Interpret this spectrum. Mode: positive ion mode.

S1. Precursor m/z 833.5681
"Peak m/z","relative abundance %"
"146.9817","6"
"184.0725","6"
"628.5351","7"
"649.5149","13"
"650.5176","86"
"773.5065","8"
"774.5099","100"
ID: Tentative composition C46H83NaO9P+. This ion alone may not settle the call. RT = 6.9 min

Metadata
Source: Homo sapiens
Preparation in this study: Serum lipid extraction.
Sample metadata: method: LC-QTOF positive mode; clinical group: secondary progressive multiple sclerosis; material: serum
Study: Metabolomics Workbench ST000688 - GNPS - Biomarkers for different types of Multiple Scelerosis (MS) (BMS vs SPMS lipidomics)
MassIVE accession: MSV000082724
